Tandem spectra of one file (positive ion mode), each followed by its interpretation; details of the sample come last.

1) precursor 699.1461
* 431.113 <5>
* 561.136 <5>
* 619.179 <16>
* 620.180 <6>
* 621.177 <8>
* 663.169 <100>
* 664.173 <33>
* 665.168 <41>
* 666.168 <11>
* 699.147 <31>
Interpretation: Mass differences fit HCl to 663.169, HPO3 to 619.179. Retention 1.6 min.

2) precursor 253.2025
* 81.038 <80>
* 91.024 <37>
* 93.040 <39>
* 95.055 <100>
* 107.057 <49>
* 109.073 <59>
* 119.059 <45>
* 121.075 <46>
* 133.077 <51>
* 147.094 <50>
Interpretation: Unassigned. Retention 1.4 min.

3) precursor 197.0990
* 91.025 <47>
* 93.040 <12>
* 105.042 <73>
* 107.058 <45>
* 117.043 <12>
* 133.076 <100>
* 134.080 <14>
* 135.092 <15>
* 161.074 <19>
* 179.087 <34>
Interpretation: Mass differences fit H2O to 179.087. Retention 0.3 min.

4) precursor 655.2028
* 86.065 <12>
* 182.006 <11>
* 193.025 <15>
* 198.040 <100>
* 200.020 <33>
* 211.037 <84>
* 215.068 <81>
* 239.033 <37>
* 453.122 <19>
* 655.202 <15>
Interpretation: Not annotated. Retention 1.6 min.

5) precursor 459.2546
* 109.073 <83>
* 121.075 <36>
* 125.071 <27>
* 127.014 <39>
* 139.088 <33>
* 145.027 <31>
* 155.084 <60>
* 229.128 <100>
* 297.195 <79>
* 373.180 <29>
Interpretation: Low-mass fragments fit 125.071 C6H9N2O+. Retention 0.4 min.

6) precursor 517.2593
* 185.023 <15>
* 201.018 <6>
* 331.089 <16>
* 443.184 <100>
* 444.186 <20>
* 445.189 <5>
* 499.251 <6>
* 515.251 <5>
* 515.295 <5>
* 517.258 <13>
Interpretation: Ion formula probably C32H37O6+. Retention 0.4 min.

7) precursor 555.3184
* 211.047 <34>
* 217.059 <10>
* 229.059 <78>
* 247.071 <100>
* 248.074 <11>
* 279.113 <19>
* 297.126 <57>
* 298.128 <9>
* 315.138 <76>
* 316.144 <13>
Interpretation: Fragment formulas: 247.071 C12H11N2O4+, 211.047 C7H7N4O4+. Ion formula probably C30H43N4O6+. Retention 0.9 min.

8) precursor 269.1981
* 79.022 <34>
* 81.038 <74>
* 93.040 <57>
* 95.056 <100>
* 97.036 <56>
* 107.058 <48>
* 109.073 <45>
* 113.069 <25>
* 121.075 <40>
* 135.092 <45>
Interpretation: Low-mass fragments fit 121.075 C7H9N2+. Retention 1.9 min.

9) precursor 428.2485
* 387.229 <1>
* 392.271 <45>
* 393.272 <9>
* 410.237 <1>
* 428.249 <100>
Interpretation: Mass differences fit HCl to 392.271. Ion formula probably C25H35ClN3O+. This scan alone may not settle the call. Retention 0.9 min.

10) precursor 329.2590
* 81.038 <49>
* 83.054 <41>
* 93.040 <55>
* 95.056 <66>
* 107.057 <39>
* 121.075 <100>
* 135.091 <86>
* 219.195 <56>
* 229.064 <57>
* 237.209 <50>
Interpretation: Ion formula probably C21H33N2O+. Some main peaks are unassigned, so the spectrum may be mixed. Retention 2.1 min.

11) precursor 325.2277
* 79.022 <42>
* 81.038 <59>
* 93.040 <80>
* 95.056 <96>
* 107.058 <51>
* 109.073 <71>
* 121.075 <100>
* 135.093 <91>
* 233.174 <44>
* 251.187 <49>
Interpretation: Not annotated. Retention 0.5 min.

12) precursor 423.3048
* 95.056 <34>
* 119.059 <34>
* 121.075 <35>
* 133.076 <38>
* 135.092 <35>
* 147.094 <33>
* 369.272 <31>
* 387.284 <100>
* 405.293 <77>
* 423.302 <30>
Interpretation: Mass differences fit H2O to 405.293, 3 H2O to 369.272. Low-mass fragments fit 135.092 C8H11N2+, 133.076 C8H9N2+. Retention 2.1 min.

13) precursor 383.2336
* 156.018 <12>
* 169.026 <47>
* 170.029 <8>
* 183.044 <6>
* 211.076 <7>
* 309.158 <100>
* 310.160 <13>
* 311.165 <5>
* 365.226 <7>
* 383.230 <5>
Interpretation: Ion formula probably C23H31N2O3+. Another ion of the same compound would help confirm this. Retention 1.1 min.

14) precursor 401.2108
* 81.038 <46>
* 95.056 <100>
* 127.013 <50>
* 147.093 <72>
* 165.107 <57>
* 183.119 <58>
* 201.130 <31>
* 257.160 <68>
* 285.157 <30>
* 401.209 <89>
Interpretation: No annotation. Retention 0.5 min.

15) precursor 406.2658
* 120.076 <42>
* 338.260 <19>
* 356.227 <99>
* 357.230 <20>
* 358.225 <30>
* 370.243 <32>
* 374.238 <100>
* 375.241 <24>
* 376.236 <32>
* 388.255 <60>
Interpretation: Mass differences fit H2O to 388.255, CH4O to 374.238, 2 H2O to 370.243. Retention 0.9 min.

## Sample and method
Source: Lyngbya sp.
MS platform: impact HD
Sample: shrimp association: shrimp; setting: Papua New Guinea; extract: dichloromethane-methanol (2:1); material: cyanobacterial biomass; latitude and longitude as deposited: 4.27 S, 152.34 E
Data set: Moorena bouillonii extracts
